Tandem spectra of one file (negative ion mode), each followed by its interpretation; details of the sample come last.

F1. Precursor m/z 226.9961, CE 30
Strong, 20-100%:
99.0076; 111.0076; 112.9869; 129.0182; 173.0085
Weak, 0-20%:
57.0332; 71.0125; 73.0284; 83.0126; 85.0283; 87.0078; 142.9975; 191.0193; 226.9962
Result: Peaks explained: 173.0085 C6H5O6-, 129.0182 C5H5O4-, 112.9869 C4HO4-, 111.0076 C5H3O3-, 99.0076 C4H3O3-, 71.0125 C3H3O2-. C6H8ClO7-; most likely C6H9ClO7 as [M-H]-. No structure assigned. (p = 0.81). Retention 5.2 min.
Possible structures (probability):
- O=C1OC(C(O)CO)C2(O)OC12O as [M+Cl]-, p=8%
- 5-[(1S)-1,2-dihydroxyethyl]-4-hydroperoxyoxolane-2,3-dione, O=C1OC(C(O)CO)C(OO)C1=O as [M+Cl]-, p=7%
- 5-[(1S)-1,2-dihydroxyethyl]-3,3-dihydroxyoxolane-2,4-dione, O=C1OC(C(O)CO)C(=O)C1(O)O as [M+Cl]-, p=6%
- O=C(O)C(O)C(O)C(Cl)C(O)C(=O)O as [M-H]- (in silico), p=4%
- not listed, p=75%

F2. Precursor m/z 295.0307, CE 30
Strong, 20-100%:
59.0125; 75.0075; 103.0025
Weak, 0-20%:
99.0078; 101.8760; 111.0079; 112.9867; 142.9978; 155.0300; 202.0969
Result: Fragment formulas: 112.9867 C4HO4-, 103.0025 C3H3O4-, 75.0075 C2H3O3-, 59.0125 C2H3O2-. C9H11O11-; most likely C9H12O11 as [M-H]-. No structure assigned. (p = 0.79). Retention 5.2 min.

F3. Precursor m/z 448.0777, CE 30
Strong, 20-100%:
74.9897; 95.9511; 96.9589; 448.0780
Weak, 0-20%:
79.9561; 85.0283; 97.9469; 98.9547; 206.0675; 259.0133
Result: Fragments: 96.9589 HO4S-, 74.9897 C2H3OS-. Tentatively Glucolesquerellin, CSCCCCCCC(=NOS(=O)(=O)O)SC1OC(CO)C(O)C(O)C1O (C14H27NO9S3, [M-H]-). Class: Organooxygen compounds. (p = 0.54). Retention 5.2 min.
Possible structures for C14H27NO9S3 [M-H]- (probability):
- Glucolesquerellin, CSCCCCCCC(=NOS(=O)(=O)O)SC1OC(CO)C(O)C(O)C1O, p=54%
- not listed, p=46%

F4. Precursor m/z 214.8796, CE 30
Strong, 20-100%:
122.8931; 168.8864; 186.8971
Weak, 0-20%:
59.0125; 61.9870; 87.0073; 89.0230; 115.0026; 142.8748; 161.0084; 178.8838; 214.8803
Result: Reads as inorganic or metal-containing ion. (p = 0.80). Retention 5.2 min.

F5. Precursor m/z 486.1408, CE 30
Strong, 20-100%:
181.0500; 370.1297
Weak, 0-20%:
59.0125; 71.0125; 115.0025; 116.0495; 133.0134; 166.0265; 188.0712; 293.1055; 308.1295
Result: Small ions: 116.0495 C8H6N-, 115.0025 C4H3O4-, 71.0125 C3H3O2-. Retention 5.3 min.

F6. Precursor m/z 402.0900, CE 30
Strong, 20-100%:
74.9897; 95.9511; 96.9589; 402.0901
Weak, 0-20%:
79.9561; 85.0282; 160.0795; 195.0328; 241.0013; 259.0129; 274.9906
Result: Unknown. Retention 5.3 min.

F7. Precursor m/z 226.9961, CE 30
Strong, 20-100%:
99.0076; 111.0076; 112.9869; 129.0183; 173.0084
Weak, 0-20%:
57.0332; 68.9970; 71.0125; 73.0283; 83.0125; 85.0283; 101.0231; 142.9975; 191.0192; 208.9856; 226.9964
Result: Fragment formulas: 112.9869 C4HO4-, 99.0076 C4H3O3-. C6H8ClO7-; most likely C6H9ClO7 as [M-H]-. No structure assigned. (p = 0.81). Retention 5.3 min.
Possible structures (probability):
- O=C1OC(C(O)CO)C2(O)OC12O as [M+Cl]-, p=8%
- 5-[(1S)-1,2-dihydroxyethyl]-4-hydroperoxyoxolane-2,3-dione, O=C1OC(C(O)CO)C(OO)C1=O as [M+Cl]-, p=7%
- 5-[(1S)-1,2-dihydroxyethyl]-3,3-dihydroxyoxolane-2,4-dione, O=C1OC(C(O)CO)C(=O)C1(O)O as [M+Cl]-, p=6%
- O=C(O)C(O)C(O)C(Cl)C(O)C(=O)O as [M-H]- (in silico), p=4%
- not listed, p=75%

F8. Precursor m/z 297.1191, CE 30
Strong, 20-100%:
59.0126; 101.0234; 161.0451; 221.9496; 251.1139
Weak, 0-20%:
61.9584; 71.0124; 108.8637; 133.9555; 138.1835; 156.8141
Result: Ion formula C11H21O9-; adduct and structure open. This scan alone may not settle the call. Retention 5.3 min.

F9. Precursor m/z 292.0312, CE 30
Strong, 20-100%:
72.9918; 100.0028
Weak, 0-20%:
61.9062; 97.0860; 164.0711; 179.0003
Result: Ranked ion formulas (unconfirmed): C9H10NO10- (73% of fragment height). If right, neutral C9H11NO10, [M-H]-. If C9H10NO10-: main product ions: 100.0028 C3H2NO3-, 72.9918 C2HO3-. Retention 5.3 min.

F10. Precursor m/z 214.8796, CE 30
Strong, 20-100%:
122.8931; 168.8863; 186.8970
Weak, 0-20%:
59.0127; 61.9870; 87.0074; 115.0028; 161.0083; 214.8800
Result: Reads as inorganic or metal-containing ion. (p = 0.80). Retention 5.3 min.

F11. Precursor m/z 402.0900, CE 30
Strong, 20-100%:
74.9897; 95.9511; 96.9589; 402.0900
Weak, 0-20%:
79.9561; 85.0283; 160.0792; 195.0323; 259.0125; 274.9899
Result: Ranked ion formulas (unconfirmed): C13H24NO9S2- (96% of fragment height). Retention 5.3 min.

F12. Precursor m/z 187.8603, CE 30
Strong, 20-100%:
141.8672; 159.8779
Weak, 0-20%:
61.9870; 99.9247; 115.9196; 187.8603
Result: Reads as inorganic or metal-containing ion. (p = 0.80). Retention 5.3 min.

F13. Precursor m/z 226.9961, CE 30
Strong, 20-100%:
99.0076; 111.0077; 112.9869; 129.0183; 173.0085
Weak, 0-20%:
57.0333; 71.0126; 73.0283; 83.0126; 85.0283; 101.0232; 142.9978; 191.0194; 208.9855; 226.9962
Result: Main product ions: 112.9869 C4HO4-, 99.0076 C4H3O3-. C6H8ClO7-; most likely C6H9ClO7 as [M-H]-. No structure assigned. (p = 0.81). Retention 5.3 min.
Possible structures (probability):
- O=C1OC(C(O)CO)C2(O)OC12O as [M+Cl]-, p=8%
- 5-[(1S)-1,2-dihydroxyethyl]-4-hydroperoxyoxolane-2,3-dione, O=C1OC(C(O)CO)C(OO)C1=O as [M+Cl]-, p=7%
- 5-[(1S)-1,2-dihydroxyethyl]-3,3-dihydroxyoxolane-2,4-dione, O=C1OC(C(O)CO)C(=O)C1(O)O as [M+Cl]-, p=6%
- O=C(O)C(O)C(O)C(Cl)C(O)C(=O)O as [M-H]- (in silico), p=4%
- not listed, p=75%

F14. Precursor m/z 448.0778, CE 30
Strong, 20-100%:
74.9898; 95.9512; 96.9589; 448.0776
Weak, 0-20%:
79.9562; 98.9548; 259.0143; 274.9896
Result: Fragments: 96.9589 HO4S-, 74.9898 C2H3OS-. Tentatively Glucolesquerellin, CSCCCCCCC(=NOS(=O)(=O)O)SC1OC(CO)C(O)C(O)C1O (C14H27NO9S3, [M-H]-). Class: Organooxygen compounds. (p = 0.54). Retention 5.4 min.
Possible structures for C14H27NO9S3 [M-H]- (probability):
- Glucolesquerellin, CSCCCCCCC(=NOS(=O)(=O)O)SC1OC(CO)C(O)C(O)C1O, p=54%
- not listed, p=46%

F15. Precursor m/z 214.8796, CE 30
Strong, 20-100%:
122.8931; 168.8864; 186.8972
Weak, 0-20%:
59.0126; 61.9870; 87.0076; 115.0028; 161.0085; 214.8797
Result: Reads as inorganic or metal-containing ion. (p = 0.80). Retention 5.4 min.

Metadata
Source: Arabidopsis thaliana
MS platform: Thermo Q Exactive HF hybrid Orbitrap
Preparation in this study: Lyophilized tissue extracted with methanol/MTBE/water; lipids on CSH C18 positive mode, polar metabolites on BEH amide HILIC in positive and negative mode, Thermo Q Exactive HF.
This injection: material: plant tissue; method: HILIC amide, negative mode
Data set: Arabidopsis Nit1 knockout metabolomics
Accession: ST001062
